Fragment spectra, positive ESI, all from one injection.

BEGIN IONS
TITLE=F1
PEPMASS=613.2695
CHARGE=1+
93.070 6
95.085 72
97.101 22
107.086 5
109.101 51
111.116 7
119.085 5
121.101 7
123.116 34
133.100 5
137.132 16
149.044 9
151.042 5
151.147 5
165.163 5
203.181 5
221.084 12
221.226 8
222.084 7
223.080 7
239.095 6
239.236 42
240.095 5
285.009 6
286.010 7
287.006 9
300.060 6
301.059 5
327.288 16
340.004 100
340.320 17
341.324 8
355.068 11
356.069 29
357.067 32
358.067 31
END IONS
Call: Fragments with one fitting formula: 165.163 C12H21+, 151.147 C11H19+, 149.044 C5H9O5+, 137.132 C10H17+, 123.116 C9H15+, 121.101 C9H13+, 119.085 C9H11+, 111.116 C8H15+, 109.101 C8H13+, 97.101 C7H13+, 95.085 C7H11+, 93.070 C7H9+. Observed at 2834 s.

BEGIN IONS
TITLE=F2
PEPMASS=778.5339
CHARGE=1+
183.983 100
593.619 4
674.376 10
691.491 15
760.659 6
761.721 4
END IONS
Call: Tentative composition C44H77NO8P+. Some main peaks are unassigned, so the spectrum may be mixed. Observed at 2708 s.

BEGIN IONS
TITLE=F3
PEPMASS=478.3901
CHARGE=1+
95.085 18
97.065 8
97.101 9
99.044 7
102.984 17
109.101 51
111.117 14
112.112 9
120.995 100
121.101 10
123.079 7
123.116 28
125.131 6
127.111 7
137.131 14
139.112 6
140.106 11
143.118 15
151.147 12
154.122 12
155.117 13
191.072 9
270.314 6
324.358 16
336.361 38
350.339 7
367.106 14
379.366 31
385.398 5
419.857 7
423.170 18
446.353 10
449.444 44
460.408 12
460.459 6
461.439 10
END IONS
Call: Fragments with one fitting formula: 154.122 C9H16NO+, 151.147 C11H19+, 143.118 C7H15N2O+, 137.131 C10H17+, 127.111 C8H15O+, 123.116 C9H15+, 121.101 C9H13+, 112.112 C7H14N+, 111.117 C8H15+, 109.101 C8H13+, 99.044 C5H7O2+, 97.101 C7H13+, 97.065 C6H9O+, 95.085 C7H11+. Observed at 2784 s.

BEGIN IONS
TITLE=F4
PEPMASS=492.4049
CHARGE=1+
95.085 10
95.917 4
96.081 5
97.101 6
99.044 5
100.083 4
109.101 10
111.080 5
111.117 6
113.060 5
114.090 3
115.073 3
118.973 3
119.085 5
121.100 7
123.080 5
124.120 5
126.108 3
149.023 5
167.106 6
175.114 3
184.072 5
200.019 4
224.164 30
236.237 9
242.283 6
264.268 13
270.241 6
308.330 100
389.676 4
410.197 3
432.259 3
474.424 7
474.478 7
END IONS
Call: Fragments with one fitting formula: 121.100 C9H13+, 113.060 C6H9O2+, 111.117 C8H15+, 111.080 C7H11O+, 109.101 C8H13+, 99.044 C5H7O2+, 97.101 C7H13+, 95.085 C7H11+. Tentative formulas, best first: C30H54NO4+ 0.33. Observed at 2698 s.

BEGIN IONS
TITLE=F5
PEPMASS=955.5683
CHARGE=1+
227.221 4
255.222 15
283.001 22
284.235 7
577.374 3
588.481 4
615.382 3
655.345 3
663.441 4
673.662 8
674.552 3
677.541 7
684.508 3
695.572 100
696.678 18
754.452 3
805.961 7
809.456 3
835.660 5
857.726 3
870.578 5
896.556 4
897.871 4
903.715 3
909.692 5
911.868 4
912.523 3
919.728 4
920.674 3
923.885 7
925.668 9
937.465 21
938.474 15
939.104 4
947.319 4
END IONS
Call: Tentative composition C56H84KO10+. Another ion of the same compound would help confirm this. Observed at 2470 s.

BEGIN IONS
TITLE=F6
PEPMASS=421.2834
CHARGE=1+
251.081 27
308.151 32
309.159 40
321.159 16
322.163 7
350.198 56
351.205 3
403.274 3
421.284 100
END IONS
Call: [M+H]+ of C27H36N2O2; a weak lead is 1-(2-ethylhexylamino)-4-(pentylamino)anthracene-9,10-dione, CCCCCNc1ccc(NCC(CC)CCCC)c2c1C(=O)c1ccccc1C2=O or something close to it. Class: Anthracenes. Confidence 0.52. Observed at 2378 s.
Structure candidates for C27H36N2O2 [M+H]+, most likely first: CCCCCCCCNc1ccc(NCCCCC)c2c1C(=O)c1ccccc1C2=O (in silico) (14%); 1-(2-ethylhexylamino)-4-(pentylamino)anthracene-9,10-dione, CCCCCNc1ccc(NCC(CC)CCCC)c2c1C(=O)c1ccccc1C2=O (6%); CCCCC(CC)CNc1ccc(NCCC(C)C)c2c1C(=O)c1ccccc1C2=O (4%); not listed (76%)
Peak assignments: 251.081 C15H11N2O2+ loss of C12H26; 308.151 C19H20N2O2+•; 309.159 C19H21N2O2+ loss of C8H16; 321.159 C20H21N2O2+ loss of C7H16; 350.198 C22H26N2O2+•; 351.205 C22H27N2O2+ loss of C5H10; 403.274 C27H35N2O+ loss of H2O; 421.284 precursor

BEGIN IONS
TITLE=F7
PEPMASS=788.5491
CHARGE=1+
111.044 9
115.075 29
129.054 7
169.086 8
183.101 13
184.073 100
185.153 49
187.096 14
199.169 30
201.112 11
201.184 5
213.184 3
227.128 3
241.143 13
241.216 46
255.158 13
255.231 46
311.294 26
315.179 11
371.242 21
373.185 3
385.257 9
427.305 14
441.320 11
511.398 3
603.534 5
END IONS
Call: Fragments with one fitting formula: 129.054 C6H9O3+, 115.075 C6H11O2+, 111.044 C6H7O2+. Observed at 2384 s.

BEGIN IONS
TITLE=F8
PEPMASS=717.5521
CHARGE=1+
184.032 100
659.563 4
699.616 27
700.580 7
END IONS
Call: Tentative formulas, best first: C39H78N2O7P+ 0.11. Observed at 2578 s.

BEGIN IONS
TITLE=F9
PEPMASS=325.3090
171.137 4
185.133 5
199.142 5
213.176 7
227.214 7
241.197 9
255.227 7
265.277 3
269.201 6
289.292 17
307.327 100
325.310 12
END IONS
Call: Ion formula C21H41O2+; adduct and structure open. A better scan would help confirm this. Some main peaks are unassigned, so the spectrum may be mixed. Observed at 2383 s.

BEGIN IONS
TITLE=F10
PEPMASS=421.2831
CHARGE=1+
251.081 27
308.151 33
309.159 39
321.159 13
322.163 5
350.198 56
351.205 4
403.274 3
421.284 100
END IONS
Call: [M+H]+ of C27H36N2O2; a weak lead is 1-(2-ethylhexylamino)-4-(pentylamino)anthracene-9,10-dione, CCCCCNc1ccc(NCC(CC)CCCC)c2c1C(=O)c1ccccc1C2=O or something close to it. Class: Anthracenes. Confidence 0.52. Observed at 2442 s.
Structure candidates for C27H36N2O2 [M+H]+, most likely first: CCCCCCCCNc1ccc(NCCCCC)c2c1C(=O)c1ccccc1C2=O (in silico) (14%); 1-(2-ethylhexylamino)-4-(pentylamino)anthracene-9,10-dione, CCCCCNc1ccc(NCC(CC)CCCC)c2c1C(=O)c1ccccc1C2=O (6%); CCCCC(CC)CNc1ccc(NCCC(C)C)c2c1C(=O)c1ccccc1C2=O (4%); not listed (76%)
Peak assignments: 251.081 C15H11N2O2+ loss of C12H26; 308.151 C19H20N2O2+•; 309.159 C19H21N2O2+ loss of C8H16; 321.159 C20H21N2O2+ loss of C7H16; 350.198 C22H26N2O2+•; 351.205 C22H27N2O2+ loss of C5H10; 403.274 C27H35N2O+ loss of H2O; 421.284 precursor

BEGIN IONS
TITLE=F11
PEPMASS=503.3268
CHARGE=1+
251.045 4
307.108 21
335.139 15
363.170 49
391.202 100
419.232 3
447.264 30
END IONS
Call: [M+H]+ of C30H47O4P; a weak lead is bis(2,4-ditert-butylphenyl) ethyl phosphate, CCOP(=O)(Oc1ccc(C(C)(C)C)cc1C(C)(C)C)Oc1ccc(C(C)(C)C)cc1C(C)(C)C or something close to it. Class: Organic phosphoric acids and derivatives. Confidence 0.51. Observed at 2476 s.
Structure candidates for C30H47O4P [M+H]+, most likely first: bis(2,4-ditert-butylphenyl) ethyl phosphate, CCOP(=O)(Oc1ccc(C(C)(C)C)cc1C(C)(C)C)Oc1ccc(C(C)(C)C)cc1C(C)(C)C (48%); not listed (52%)
Peak assignments: 307.108 C16H20O4P+ loss of C14H28; 335.139 C18H24O4P+ loss of C12H24; 363.170 C20H28O4P+ loss of C10H20; 391.202 C22H32O4P+ loss of C8H16; 447.264 C26H40O4P+ loss of C4H8

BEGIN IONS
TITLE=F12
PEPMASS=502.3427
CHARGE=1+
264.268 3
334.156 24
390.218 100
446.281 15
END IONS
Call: Mass differences fit C4H8 to 446.281. Tentative formulas, best first: C30H49NO3P+ 0.26. Observed at 2414 s.

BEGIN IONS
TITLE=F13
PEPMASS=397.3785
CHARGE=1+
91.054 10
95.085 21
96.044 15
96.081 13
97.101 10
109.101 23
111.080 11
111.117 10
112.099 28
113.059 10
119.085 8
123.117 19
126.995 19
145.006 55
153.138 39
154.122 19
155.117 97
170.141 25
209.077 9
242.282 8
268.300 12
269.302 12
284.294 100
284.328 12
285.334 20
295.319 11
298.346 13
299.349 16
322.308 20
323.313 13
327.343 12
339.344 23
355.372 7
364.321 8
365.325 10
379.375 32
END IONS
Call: Fragments with one fitting formula: 155.117 C8H15N2O+, 153.138 C9H17N2+, 123.117 C9H15+, 119.085 C9H11+, 113.059 C6H9O2+, 111.117 C8H15+, 111.080 C7H11O+, 109.101 C8H13+, 97.101 C7H13+, 96.081 C6H10N+, 96.044 C5H6NO+, 95.085 C7H11+, 91.054 C7H7+. Observed at 2511 s.

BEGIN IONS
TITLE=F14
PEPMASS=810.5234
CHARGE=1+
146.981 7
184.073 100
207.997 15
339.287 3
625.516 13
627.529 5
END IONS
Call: Likely formula C44H76NO10P ([M+H]+, ion C44H77NO10P+). Class: Glycerophospholipids. Confidence 0.90. Observed at 2809 s.
Peak assignments: 184.073 C5H15NO4P+

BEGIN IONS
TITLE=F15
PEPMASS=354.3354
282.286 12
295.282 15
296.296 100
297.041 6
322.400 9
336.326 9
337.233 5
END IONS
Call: Tentative composition C22H44NO2+. Observed at 2505 s.

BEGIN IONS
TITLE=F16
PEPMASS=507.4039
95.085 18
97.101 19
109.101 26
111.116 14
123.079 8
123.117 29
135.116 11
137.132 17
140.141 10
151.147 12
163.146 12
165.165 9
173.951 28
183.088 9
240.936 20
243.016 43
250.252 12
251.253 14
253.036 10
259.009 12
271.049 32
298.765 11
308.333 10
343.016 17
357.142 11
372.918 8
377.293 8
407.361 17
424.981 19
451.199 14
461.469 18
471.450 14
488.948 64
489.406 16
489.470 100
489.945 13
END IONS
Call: Fragments with one fitting formula: 137.132 C10H17+, 123.117 C9H15+, 109.101 C8H13+, 97.101 C7H13+, 95.085 C7H11+. Observed at 2794 s.

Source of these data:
Sample origin: Homo sapiens
Instrument: LTQ Orbitrap Velos
Preparation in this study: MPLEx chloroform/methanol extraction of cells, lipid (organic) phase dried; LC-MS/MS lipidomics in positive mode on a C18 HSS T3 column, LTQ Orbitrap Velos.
Material: primary lung fibroblasts
Time: 0 h
Treatment: icMERS-CoV infection
Method: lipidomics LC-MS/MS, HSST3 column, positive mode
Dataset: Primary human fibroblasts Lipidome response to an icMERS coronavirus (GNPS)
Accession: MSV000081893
